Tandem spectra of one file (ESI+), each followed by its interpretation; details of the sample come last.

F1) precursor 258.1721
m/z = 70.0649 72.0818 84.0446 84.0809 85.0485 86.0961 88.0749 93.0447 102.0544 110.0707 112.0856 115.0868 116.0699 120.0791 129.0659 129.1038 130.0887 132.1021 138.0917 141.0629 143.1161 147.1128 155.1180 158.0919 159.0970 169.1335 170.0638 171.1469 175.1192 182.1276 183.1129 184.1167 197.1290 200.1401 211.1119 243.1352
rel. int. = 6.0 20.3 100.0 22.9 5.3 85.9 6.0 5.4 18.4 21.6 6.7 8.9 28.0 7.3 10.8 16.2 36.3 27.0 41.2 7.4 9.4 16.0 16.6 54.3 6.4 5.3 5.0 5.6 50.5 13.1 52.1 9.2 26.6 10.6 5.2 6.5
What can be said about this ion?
Low-mass fragments fit 138.0917 C8H12NO+, 132.1021 C6H14NO2+, 110.0707 C5H8N3+, 93.0447 C5H5N2+, 86.0961 C5H12N+, 84.0809 C5H10N+, 84.0446 C4H6NO+, 70.0649 C4H8N+. tR 0.8 min.

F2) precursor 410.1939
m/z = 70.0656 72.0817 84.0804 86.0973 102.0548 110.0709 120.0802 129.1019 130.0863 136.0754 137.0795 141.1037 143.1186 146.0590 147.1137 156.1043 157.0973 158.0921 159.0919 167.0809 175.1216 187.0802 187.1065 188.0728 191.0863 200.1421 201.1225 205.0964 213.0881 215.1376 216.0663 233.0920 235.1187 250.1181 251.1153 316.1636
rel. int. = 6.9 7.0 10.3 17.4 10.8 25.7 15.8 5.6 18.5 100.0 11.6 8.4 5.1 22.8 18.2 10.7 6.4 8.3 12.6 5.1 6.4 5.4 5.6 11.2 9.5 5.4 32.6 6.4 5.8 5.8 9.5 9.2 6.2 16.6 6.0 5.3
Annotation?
Ion formula probably C19H28N3O7+. This scan alone may not settle the call. (p = 0.76). tR 2.7 min.
Chance of each structure for C19H27N3O7 [M+H]+: Leu-Asp-Tyr, CC(C)CC(N)C(=O)NC(CC(=O)O)C(=O)NC(Cc1ccc(O)cc1)C(=O)O (0.11) | Tyr-Asp-Ile, CCC(C)C(NC(=O)C(CC(=O)O)NC(=O)C(N)Cc1ccc(O)cc1)C(=O)O (0.05) | Tyr-Asp-Leu, CC(C)CC(NC(=O)C(CC(=O)O)NC(=O)C(N)Cc1ccc(O)cc1)C(=O)O (0.05) | Asp-Leu-Tyr, CC(C)CC(NC(=O)C(N)CC(=O)O)C(=O)NC(Cc1ccc(O)cc1)C(=O)O (0.05) | Asp-Ile-Tyr, CCC(C)C(NC(=O)C(N)CC(=O)O)C(=O)NC(Cc1ccc(O)cc1)C(=O)O (0.03) | other (0.71)
Assigned peaks: 250.1181: C12H16N3O3+ | 233.0920: C12H13N2O3+ | 215.1376: C10H19N2O3+ | 205.0964: C11H13N2O2+ | 201.1225: C9H17N2O3+ | 200.1421: C14H18N+ | 187.1065: C8H15N2O3+ | 167.0809: C8H11N2O2+ | 159.0919: C10H11N2+ | 158.0921: C6H12N3O2+ | 157.0973: C7H13N2O2+ | 146.0590: C9H8NO+ | 143.1186: C7H15N2O+ | 136.0754: C8H10NO+ | 130.0863: C6H12NO2+ | 110.0709: C5H8N3+ | 102.0548: C4H8NO2+ | 84.0804: C5H10N+ | 70.0656: C4H8N+

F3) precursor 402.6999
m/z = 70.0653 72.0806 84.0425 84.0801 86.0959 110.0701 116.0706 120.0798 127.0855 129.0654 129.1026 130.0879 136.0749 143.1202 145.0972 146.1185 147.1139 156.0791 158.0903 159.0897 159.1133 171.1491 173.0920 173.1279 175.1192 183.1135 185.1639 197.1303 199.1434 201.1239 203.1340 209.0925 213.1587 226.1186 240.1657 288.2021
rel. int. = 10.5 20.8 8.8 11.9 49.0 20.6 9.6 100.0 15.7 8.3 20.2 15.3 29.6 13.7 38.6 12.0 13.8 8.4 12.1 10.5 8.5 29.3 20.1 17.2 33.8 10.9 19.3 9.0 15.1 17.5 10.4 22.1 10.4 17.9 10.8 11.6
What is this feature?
Low-mass fragments fit 173.1279 C8H17N2O2+, 173.0920 C7H13N2O3+, 171.1491 C9H19N2O+, 145.0972 C6H13N2O2+, 129.0654 C5H9N2O2+, 116.0706 C5H10NO2+, 86.0959 C5H12N+, 84.0801 C5H10N+, 72.0806 C4H10N+, 70.0653 C4H8N+. tR 2.8 min.

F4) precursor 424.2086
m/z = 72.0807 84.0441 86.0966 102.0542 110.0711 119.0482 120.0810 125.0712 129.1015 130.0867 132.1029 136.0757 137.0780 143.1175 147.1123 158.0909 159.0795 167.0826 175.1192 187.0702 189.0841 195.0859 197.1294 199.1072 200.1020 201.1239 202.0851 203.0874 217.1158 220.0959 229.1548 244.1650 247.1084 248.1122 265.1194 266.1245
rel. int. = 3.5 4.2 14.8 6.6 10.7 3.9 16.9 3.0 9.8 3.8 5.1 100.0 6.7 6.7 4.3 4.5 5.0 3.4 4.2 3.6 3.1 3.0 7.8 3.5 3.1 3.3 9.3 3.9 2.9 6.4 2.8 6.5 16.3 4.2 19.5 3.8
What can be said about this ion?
[M+H]+ of C20H29N3O7; a weak lead is Glu-Tyr-Leu, CC(C)CC(NC(=O)C(Cc1ccc(O)cc1)NC(=O)C(N)CCC(=O)O)C(=O)O or something close to it. (p = 0.52). tR 2.8 min.
Chance of each structure for C20H29N3O7 [M+H]+: Glu-Tyr-Ile, CCC(C)C(NC(=O)C(Cc1ccc(O)cc1)NC(=O)C(N)CCC(=O)O)C(=O)O (0.06) | Glu-Tyr-Leu, CC(C)CC(NC(=O)C(Cc1ccc(O)cc1)NC(=O)C(N)CCC(=O)O)C(=O)O (0.05) | other (0.89)
Assigned peaks: 244.1650: C11H22N3O3+ | 220.0959: C12H14NO3+ | 202.0851: C12H12NO2+ | 159.0795: C11H11O+ | 147.1123: C6H15N2O2+ | 143.1175: C7H15N2O+ | 136.0757: C8H10NO+ | 110.0711: C5H8N3+ | 102.0542: C4H8NO2+ | 86.0966: C5H12N+ | 84.0441: C4H6NO+

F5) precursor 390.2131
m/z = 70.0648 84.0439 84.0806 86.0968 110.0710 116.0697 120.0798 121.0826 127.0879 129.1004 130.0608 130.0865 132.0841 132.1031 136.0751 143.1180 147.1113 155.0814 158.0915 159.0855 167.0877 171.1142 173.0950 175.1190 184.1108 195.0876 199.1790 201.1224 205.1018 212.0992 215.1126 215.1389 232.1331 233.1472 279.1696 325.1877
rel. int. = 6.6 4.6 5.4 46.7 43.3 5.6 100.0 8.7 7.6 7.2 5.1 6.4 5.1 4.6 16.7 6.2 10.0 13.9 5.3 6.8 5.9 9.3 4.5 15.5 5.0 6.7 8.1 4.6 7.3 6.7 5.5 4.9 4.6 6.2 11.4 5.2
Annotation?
Low-mass fragments fit 155.0814 C7H11N2O2+, 143.1180 C7H15N2O+, 136.0751 C8H10NO+, 130.0865 C6H12NO2+, 110.0710 C5H8N3+, 86.0968 C5H12N+, 84.0806 C5H10N+, 70.0648 C4H8N+. tR 3.7 min.

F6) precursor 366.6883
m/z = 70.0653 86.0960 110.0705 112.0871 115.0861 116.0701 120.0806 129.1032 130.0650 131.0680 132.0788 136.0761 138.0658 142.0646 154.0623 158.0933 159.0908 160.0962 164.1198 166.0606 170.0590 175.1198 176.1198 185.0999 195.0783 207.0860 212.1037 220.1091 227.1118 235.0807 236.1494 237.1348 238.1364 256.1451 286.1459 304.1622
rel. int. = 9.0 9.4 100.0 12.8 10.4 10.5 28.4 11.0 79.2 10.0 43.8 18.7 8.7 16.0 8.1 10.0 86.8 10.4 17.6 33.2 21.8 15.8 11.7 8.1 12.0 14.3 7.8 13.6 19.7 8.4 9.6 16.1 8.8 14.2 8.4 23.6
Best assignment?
Low-mass fragments fit 159.0908 C10H11N2+, 142.0646 C10H8N+, 138.0658 C6H8N3O+, 130.0650 C9H8N+, 116.0701 C5H10NO2+, 115.0861 C5H11N2O+, 110.0705 C5H8N3+, 86.0960 C5H12N+, 70.0653 C4H8N+. tR 3.8 min.

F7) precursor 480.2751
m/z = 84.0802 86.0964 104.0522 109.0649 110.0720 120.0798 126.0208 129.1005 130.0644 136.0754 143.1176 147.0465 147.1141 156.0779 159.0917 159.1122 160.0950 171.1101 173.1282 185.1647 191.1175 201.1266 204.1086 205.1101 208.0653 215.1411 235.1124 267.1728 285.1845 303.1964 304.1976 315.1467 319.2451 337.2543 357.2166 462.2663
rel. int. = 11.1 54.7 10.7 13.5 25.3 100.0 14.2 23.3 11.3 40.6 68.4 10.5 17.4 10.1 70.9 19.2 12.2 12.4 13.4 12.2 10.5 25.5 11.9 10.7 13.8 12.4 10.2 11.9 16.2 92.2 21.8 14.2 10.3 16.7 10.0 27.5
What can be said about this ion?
Low-mass fragments fit 173.1282 C8H17N2O2+, 159.1122 C7H15N2O2+, 159.0917 C10H11N2+, 143.1176 C7H15N2O+, 136.0754 C8H10NO+, 130.0644 C9H8N+, 109.0649 C7H9O+, 86.0964 C5H12N+, 84.0802 C5H10N+. tR 3.8 min.

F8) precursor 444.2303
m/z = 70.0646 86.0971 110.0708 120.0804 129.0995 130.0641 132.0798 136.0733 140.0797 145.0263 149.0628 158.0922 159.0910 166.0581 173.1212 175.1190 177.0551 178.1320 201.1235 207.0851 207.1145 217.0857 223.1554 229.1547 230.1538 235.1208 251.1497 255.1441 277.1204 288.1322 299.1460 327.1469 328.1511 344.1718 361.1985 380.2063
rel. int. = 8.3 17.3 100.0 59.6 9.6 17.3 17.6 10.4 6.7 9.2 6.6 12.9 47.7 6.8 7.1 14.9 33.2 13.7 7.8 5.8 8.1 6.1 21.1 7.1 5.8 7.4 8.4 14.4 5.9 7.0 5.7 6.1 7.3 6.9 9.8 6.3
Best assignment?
Low-mass fragments fit 159.0910 C10H11N2+, 158.0922 C6H12N3O2+, 110.0708 C5H8N3+, 70.0646 C4H8N+. tR 3.8 min.

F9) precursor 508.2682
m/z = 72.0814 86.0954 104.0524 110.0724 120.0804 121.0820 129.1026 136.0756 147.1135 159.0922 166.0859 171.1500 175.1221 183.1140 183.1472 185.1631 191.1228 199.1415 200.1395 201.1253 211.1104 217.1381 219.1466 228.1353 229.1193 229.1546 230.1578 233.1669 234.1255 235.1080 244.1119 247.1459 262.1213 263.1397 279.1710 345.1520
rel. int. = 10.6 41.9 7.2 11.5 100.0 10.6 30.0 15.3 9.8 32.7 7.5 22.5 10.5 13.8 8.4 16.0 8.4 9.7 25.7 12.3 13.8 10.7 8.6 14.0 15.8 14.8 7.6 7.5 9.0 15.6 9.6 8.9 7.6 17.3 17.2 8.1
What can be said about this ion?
Low-mass fragments fit 136.0756 C8H10NO+. tR 3.9 min.

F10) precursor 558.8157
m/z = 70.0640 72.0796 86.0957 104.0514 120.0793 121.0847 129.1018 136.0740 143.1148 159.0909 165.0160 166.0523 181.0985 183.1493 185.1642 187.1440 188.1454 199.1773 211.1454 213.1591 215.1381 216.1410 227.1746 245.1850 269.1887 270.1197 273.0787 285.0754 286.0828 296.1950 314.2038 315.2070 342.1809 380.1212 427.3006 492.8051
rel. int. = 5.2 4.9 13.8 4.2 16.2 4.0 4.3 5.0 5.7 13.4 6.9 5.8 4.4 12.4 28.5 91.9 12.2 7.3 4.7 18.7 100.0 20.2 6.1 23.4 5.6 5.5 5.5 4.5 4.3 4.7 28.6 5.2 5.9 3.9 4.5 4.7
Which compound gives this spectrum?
Low-mass fragments fit 159.0909 C10H11N2+, 86.0957 C5H12N+. tR 4.1 min.

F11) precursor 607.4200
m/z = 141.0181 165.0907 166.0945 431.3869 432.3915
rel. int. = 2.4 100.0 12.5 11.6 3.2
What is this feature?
Likely formula C35H58O8 ([M+H]+, ion C35H59O8+). Likely class: Prenol lipids. (p = 0.81). tR 7.8 min.
Chance of each structure for C35H58O8 [M+H]+: Cc1c(C)c2c(c(C)c1OC1OC(C(=O)O)C(O)C(O)C1O)CCC(C)(CCCC(C)CCCC(C)CCCC(C)C)O2 (in silico) (0.20) | other (0.80)
Assigned peaks: 431.3869: C29H51O2+ | 165.0907: C10H13O2+

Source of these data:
Organism: Mus musculus
Instrument: impact
Study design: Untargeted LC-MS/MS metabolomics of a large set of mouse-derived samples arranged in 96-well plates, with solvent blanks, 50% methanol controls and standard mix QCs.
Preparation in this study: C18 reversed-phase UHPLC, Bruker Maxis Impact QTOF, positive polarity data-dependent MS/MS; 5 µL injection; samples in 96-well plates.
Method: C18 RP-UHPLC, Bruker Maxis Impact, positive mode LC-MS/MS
